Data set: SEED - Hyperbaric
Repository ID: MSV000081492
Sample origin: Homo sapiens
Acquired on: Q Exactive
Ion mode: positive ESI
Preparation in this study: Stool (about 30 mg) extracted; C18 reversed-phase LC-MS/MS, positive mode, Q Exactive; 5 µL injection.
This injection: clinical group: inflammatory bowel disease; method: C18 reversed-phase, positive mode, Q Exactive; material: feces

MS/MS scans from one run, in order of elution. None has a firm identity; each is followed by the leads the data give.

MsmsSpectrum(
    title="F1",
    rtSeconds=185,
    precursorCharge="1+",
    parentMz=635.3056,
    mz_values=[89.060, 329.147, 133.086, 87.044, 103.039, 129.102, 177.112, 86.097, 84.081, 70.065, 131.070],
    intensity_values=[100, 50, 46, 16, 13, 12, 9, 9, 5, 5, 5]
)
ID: Tentative composition C32H44N4NaO8+. This ion alone may not settle the call. Estimated probability 0.53.
Peak assignments: 329.147: C16H22N2NaO4+ | 131.070: C6H11O3+ | 129.102: C6H13N2O+ | 103.039: C4H7O3+ | 87.044: C4H7O2+ | 86.097: C5H12N+ | 84.081: C5H10N+ | 70.065: C4H8N+

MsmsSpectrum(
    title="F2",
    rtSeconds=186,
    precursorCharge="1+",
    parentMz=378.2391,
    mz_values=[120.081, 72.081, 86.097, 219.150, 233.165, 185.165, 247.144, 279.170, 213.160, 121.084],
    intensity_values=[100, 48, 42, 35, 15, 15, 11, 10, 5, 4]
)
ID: [M+H]+ of C20H31N3O4; a weak lead is Val-Ile-Phe, CCC(C)C(NC(=O)C(N)C(C)C)C(=O)NC(Cc1ccccc1)C(=O)O or something close to it. This scan alone may not settle the call. Estimated probability 0.51.
Ranked candidates for C20H31N3O4 [M+H]+: Val-Leu-Phe, CC(C)CC(NC(=O)C(N)C(C)C)C(=O)NC(Cc1ccccc1)C(=O)O 15% | Val-Ile-Phe, CCC(C)C(NC(=O)C(N)C(C)C)C(=O)NC(Cc1ccccc1)C(=O)O 6% | other 79%
Peak assignments: 279.170: C15H23N2O3+ loss of C5H9NO | 247.144: C14H19N2O2+ | 233.165: C14H21N2O+ | 219.150: C13H19N2O+ | 213.160: C11H21N2O2+ | 185.165: C10H21N2O+ | 120.081: C8H10N+ | 86.097: C5H12N+ | 72.081: C4H10N+

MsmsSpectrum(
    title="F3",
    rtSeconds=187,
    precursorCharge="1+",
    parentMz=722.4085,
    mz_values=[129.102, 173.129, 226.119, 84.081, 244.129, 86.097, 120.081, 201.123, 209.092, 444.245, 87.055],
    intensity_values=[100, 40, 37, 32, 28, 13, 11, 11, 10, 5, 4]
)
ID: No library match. No confident formula. By mass alone: 173.129 C8H17N2O2+, 129.102 C6H13N2O+, 120.081 C8H10N+, 86.097 C5H12N+, 84.081 C5H10N+.

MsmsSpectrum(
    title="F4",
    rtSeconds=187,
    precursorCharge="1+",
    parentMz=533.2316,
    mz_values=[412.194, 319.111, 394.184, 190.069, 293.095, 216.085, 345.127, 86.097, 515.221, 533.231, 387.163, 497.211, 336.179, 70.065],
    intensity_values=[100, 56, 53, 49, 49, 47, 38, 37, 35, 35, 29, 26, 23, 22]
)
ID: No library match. Candidate ion formulas, none certain: C27H37N2O7S+ 0.59. If C27H37N2O7S+: fragments: 515.221 C27H35N2O6S+, 497.211 C27H33N2O5S+, 412.194 C24H30NO3S+, 394.184 C24H28NO2S+, 387.163 C22H27O4S+, 345.127 C18H21N2O3S+, 336.179 C22H26NS+, 319.111 C16H19N2O3S+, 216.085 C13H14NS+, 190.069 C11H12NS+, 86.097 C5H12N+, 70.065 C4H8N+. Precursor loses H2O to 515.221, 2 H2O to 497.211.

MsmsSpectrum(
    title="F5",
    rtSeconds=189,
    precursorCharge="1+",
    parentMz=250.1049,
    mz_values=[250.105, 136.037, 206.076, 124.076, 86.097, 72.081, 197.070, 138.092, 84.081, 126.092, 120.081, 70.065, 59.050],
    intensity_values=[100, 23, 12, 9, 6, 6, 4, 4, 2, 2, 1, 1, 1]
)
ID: Tentative composition C11H17NNaO4+. Estimated probability 0.75.
Peak assignments: 250.105: precursor | 138.092: C8H12NO+ | 136.037: C5H7NNaO2+ | 126.092: C7H12NO+ | 124.076: C7H10NO+ | 120.081: C8H10N+ | 86.097: C5H12N+ | 84.081: C5H10N+ | 72.081: C4H10N+ | 70.065: C4H8N+ | 59.050: C3H7O+

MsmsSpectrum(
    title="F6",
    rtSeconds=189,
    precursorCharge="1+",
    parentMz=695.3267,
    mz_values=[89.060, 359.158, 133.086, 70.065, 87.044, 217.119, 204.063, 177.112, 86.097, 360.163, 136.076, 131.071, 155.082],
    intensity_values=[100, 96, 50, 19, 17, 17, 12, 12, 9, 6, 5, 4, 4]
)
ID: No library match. No confident formula. By mass alone: 136.076 C8H10NO+, 133.086 C6H13O3+, 89.060 C4H9O2+, 87.044 C4H7O2+, 86.097 C5H12N+, 70.065 C4H8N+.

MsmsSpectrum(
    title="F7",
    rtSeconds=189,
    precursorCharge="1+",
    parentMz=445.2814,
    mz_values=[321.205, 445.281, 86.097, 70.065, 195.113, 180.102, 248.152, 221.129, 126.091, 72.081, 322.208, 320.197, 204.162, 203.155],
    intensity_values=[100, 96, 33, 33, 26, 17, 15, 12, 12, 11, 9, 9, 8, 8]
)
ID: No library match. Candidate ion formulas, none certain: C22H42N2O5P+ 0.09. By mass alone: 126.091 C7H12NO+, 86.097 C5H12N+, 72.081 C4H10N+, 70.065 C4H8N+.

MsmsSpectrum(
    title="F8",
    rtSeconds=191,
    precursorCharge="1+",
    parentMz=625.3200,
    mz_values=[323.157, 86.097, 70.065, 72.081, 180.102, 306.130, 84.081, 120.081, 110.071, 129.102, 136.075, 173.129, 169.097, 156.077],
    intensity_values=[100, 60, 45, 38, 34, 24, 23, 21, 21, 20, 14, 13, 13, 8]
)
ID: Tentative composition C28H45N6O10+. The call may need more than this one scan. Estimated probability 0.54.
Peak assignments: 323.157: C11H23N4O7+ | 306.130: C11H20N3O7+ | 180.102: C10H14NO2+ | 173.129: C8H17N2O2+ | 169.097: C8H13N2O2+ | 156.077: C6H10N3O2+ | 136.075: C8H10NO+ | 129.102: C6H13N2O+ | 120.081: C8H10N+ | 110.071: C5H8N3+ | 86.097: C5H12N+ | 84.081: C5H10N+ | 72.081: C4H10N+ | 70.065: C4H8N+

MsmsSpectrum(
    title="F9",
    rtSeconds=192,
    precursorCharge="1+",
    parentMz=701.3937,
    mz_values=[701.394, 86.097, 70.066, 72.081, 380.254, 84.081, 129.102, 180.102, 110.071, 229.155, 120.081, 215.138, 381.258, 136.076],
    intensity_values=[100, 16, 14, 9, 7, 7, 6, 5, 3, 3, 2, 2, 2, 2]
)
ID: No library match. No confident formula. By mass alone: 136.076 C8H10NO+, 129.102 C6H13N2O+, 120.081 C8H10N+, 110.071 C5H8N3+, 86.097 C5H12N+, 84.081 C5H10N+, 72.081 C4H10N+, 70.066 C4H8N+.

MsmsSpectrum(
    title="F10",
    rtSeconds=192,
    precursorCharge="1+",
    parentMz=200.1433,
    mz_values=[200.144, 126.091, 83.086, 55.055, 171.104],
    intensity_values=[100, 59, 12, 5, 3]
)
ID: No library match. No confident formula. By mass alone: 55.055 C4H7+.

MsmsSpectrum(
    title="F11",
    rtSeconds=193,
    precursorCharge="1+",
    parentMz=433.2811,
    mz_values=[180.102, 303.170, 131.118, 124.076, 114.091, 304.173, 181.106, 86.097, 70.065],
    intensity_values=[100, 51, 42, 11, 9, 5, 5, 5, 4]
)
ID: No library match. Candidate ion formulas, none certain: C23H37N4O4+ 0.28. By mass alone: 131.118 C6H15N2O+, 124.076 C7H10NO+, 114.091 C6H12NO+.

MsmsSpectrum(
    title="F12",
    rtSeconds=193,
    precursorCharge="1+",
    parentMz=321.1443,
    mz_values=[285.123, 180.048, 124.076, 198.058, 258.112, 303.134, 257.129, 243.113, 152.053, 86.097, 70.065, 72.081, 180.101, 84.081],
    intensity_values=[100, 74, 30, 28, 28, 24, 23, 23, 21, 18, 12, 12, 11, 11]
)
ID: Likely formula C16H20N2O5 ([M+H]+, ion C16H21N2O5+). This scan alone may not settle the call. Estimated probability 0.83.
Peak assignments: 303.134: C16H19N2O4+ loss of H2O | 285.123: C16H17N2O3+ loss of 2 H2O | 258.112: C15H16NO3+ loss of CH5NO2 | 257.129: C15H17N2O2+ loss of CH2O2 + H2O | 243.113: C14H15N2O2+ loss of C2H6O3 | 180.101: C10H14NO2+ | 124.076: C7H10NO+ | 86.097: C5H12N+ | 84.081: C5H10N+ | 72.081: C4H10N+ | 70.065: C4H8N+

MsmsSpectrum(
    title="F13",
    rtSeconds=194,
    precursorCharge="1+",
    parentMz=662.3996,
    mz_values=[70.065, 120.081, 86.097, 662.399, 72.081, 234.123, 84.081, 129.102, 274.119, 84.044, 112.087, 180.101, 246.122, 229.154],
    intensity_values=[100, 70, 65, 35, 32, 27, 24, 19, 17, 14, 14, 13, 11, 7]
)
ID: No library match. Candidate ion formulas, none certain: C33H57N3NaO9+ 0.50. Top candidate: [M+Na]+ of C33H57N3O9. If C33H57N3NaO9+: fragment formulas: 274.119 C14H16N3O3+, 234.123 C12H16N3O2+, 229.154 C11H21N2O3+, 180.101 C10H14NO2+, 129.102 C6H13N2O+, 120.081 C8H10N+, 112.087 C5H10N3+, 86.097 C5H12N+, 84.081 C5H10N+, 84.044 C4H6NO+, 72.081 C4H10N+, 70.065 C4H8N+.

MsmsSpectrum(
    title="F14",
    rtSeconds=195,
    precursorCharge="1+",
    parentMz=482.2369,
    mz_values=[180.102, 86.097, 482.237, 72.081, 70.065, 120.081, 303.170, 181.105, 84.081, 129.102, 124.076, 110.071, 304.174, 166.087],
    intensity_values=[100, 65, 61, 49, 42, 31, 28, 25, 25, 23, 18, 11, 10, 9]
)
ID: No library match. No confident formula. By mass alone: 166.087 C9H12NO2+, 129.102 C6H13N2O+, 124.076 C7H10NO+, 120.081 C8H10N+, 110.071 C5H8N3+, 86.097 C5H12N+, 84.081 C5H10N+, 72.081 C4H10N+, 70.065 C4H8N+.

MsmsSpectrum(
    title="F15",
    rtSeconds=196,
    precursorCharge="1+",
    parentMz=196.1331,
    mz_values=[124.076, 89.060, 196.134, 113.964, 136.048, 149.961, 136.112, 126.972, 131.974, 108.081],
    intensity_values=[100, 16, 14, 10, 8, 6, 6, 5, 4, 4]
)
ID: Tentative composition C11H18NO2+. Estimated probability 0.53.
Peak assignments: 196.134: precursor | 136.112: C9H14N+ loss of C2H4O2 | 124.076: C7H10NO+ loss of C4H8O | 108.081: C7H10N+ loss of C4H8O2

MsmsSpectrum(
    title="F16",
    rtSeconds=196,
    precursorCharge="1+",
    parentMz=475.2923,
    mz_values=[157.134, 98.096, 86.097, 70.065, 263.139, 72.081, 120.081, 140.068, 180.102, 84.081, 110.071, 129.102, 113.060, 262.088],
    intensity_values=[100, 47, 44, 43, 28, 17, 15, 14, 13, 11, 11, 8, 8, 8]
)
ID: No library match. No confident formula. By mass alone: 157.134 C8H17N2O+, 129.102 C6H13N2O+, 120.081 C8H10N+, 113.060 C6H9O2+, 110.071 C5H8N3+, 98.096 C6H12N+, 86.097 C5H12N+, 84.081 C5H10N+, 72.081 C4H10N+, 70.065 C4H8N+.

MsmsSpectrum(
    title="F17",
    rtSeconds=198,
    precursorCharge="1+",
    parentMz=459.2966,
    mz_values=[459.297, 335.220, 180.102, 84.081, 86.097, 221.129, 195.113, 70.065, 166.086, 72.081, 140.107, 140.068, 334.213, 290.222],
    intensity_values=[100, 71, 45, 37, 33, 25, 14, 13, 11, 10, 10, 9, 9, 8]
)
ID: Tentative composition C25H39N4O4+. This ion alone may not settle the call. Estimated probability 0.60.
Peak assignments: 459.297: precursor | 334.213: C18H28N3O3+ | 290.222: C17H28N3O+ | 221.129: C12H17N2O2+ | 195.113: C10H15N2O2+ | 180.102: C10H14NO2+ | 166.086: C9H12NO2+ | 140.107: C8H14NO+ | 140.068: C5H8N4O+• | 86.097: C5H12N+ | 84.081: C5H10N+ | 72.081: C4H10N+ | 70.065: C4H8N+

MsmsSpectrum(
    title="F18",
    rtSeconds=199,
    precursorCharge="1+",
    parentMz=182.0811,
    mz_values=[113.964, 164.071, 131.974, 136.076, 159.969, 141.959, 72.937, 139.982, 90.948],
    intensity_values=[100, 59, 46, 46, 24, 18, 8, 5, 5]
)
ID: Tentative composition C9H12NO3+. Some main peaks are unassigned, so the spectrum may be mixed.

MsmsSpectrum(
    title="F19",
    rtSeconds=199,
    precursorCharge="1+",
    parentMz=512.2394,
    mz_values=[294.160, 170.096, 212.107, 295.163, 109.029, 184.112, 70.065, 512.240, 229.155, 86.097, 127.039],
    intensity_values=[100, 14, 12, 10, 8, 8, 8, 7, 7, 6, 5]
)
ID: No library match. Candidate ion formulas, none certain: C27H34N3O7+ 0.19. By mass alone: 170.096 C12H12N+, 127.039 C6H7O3+, 109.029 C6H5O2+, 86.097 C5H12N+, 70.065 C4H8N+.

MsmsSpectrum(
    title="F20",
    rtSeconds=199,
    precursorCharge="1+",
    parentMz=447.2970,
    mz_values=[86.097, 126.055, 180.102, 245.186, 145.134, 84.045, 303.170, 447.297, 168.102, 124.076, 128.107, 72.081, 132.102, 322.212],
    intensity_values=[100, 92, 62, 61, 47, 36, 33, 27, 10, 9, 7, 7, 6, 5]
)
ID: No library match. Candidate ion formulas, none certain: C24H39N4O4+ 0.10. By mass alone: 145.134 C7H17N2O+, 132.102 C6H14NO2+, 128.107 C7H14NO+, 126.055 C6H8NO2+, 124.076 C7H10NO+, 86.097 C5H12N+, 84.045 C4H6NO+, 72.081 C4H10N+.

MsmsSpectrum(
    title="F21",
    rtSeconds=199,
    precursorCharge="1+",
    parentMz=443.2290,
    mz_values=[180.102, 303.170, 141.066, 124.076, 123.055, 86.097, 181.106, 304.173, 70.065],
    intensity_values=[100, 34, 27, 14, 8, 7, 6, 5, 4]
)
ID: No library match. Candidate ion formulas, none certain: C23H31N4O5+ 0.63. Top candidate: [M+H]+ of C23H30N4O5. If C23H31N4O5+: main product ions: 303.170 C17H23N2O3+, 180.102 C10H14NO2+, 141.066 C6H9N2O2+, 124.076 C7H10NO+, 123.055 C6H7N2O+, 86.097 C5H12N+, 70.065 C4H8N+.

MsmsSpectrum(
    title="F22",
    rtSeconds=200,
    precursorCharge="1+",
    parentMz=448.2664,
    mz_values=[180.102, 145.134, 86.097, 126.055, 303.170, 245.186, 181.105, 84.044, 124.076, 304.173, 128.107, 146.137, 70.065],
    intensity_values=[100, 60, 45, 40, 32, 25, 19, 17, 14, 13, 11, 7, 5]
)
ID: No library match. No confident formula. By mass alone: 145.134 C7H17N2O+, 128.107 C7H14NO+, 126.055 C6H8NO2+, 124.076 C7H10NO+, 86.097 C5H12N+, 84.044 C4H6NO+, 70.065 C4H8N+.

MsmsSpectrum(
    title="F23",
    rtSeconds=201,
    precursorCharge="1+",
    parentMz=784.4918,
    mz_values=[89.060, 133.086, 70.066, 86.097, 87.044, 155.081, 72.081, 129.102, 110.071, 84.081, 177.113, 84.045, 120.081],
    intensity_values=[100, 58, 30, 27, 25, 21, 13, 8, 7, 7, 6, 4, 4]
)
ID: Tentative composition C34H74NO18+. Class: Organooxygen compounds. Estimated probability 0.81.
Peak assignments: 177.113: C8H17O4+ | 133.086: C6H13O3+ | 89.060: C4H9O2+ | 87.044: C4H7O2+

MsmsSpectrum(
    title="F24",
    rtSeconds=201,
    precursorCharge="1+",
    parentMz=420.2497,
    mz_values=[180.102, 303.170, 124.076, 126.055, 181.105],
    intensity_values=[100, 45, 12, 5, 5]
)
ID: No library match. Candidate ion formulas, none certain: C22H34N3O5+ 0.35. By mass alone: 126.055 C6H8NO2+, 124.076 C7H10NO+.

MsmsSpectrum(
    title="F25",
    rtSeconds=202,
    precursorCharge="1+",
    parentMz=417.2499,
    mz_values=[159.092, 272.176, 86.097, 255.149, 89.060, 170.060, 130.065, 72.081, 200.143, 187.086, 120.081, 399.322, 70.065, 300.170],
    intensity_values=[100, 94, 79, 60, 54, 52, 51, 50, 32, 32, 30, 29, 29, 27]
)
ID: [M+H]+ of C22H32N4O4; a weak lead is CCC(C)C(NC(=O)C(NC(=O)C(N)Cc1c[nH]c2ccccc12)C(C)C)C(=O)O or something close to it. This scan alone may not settle the call. Estimated probability 0.51.
Ranked candidates for C22H32N4O4 [M+H]+: CCC(C)C(NC(=O)C(NC(=O)C(N)Cc1c[nH]c2ccccc12)C(C)C)C(=O)O 30% | CC(C)CC(NC(=O)C(NC(=O)C(N)Cc1c[nH]c2ccccc12)C(C)C)C(=O)O 13% | other 57%
Peak assignments: 300.170: C17H22N3O2+ | 272.176: C16H22N3O+ | 255.149: C16H19N2O+ | 200.143: C14H18N+ | 187.086: C11H11N2O+ | 170.060: C11H8NO+ | 159.092: C10H11N2+ | 130.065: C9H8N+ | 120.081: C8H10N+ | 86.097: C5H12N+ | 72.081: C4H10N+ | 70.065: C4H8N+

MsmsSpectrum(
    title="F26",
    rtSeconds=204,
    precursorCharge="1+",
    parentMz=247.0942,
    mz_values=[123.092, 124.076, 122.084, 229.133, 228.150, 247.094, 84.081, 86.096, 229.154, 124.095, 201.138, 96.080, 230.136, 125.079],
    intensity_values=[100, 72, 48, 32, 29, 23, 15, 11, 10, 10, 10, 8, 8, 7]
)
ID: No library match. No confident formula. By mass alone: 124.076 C7H10NO+, 123.092 C7H11N2+, 96.080 C6H10N+, 86.096 C5H12N+, 84.081 C5H10N+.

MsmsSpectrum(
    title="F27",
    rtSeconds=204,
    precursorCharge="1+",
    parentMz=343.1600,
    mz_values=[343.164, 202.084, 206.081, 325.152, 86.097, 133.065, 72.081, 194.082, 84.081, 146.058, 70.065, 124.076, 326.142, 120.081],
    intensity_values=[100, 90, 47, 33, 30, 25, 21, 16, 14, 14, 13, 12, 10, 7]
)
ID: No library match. Candidate ion formulas, none certain: C14H23N4O6+ 0.53. Top candidate: [M+H]+ of C14H22N4O6. If C14H23N4O6+: assigned ions: 325.152 C14H21N4O5+, 206.081 C11H12NO3+, 194.082 C10H12NO3+, 133.065 C9H9O+, 124.076 C7H10NO+, 120.081 C8H10N+, 86.097 C5H12N+, 84.081 C5H10N+, 72.081 C4H10N+, 70.065 C4H8N+.

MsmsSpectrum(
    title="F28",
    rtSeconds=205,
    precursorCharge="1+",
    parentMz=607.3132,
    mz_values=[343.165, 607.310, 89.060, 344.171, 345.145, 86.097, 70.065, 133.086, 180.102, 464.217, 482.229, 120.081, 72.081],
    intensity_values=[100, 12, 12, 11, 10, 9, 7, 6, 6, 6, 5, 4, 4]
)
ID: Tentative composition C33H43N4O7+. Estimated probability 0.59.
Peak assignments: 607.310: precursor | 482.229: C26H32N3O6+ | 464.217: C26H30N3O5+ | 345.145: C18H21N2O5+ | 343.165: C19H23N2O4+ | 180.102: C10H14NO2+ | 120.081: C8H10N+ | 86.097: C5H12N+ | 72.081: C4H10N+ | 70.065: C4H8N+

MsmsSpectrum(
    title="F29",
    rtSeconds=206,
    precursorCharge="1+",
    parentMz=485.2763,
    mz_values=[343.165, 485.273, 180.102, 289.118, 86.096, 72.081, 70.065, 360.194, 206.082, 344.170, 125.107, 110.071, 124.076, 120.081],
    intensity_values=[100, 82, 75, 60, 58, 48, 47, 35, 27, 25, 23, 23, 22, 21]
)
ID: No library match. Candidate ion formulas, none certain: C26H37N4O5+ 0.36. By mass alone: 125.107 C7H13N2+, 124.076 C7H10NO+, 120.081 C8H10N+, 110.071 C5H8N3+, 86.096 C5H12N+, 72.081 C4H10N+, 70.065 C4H8N+.
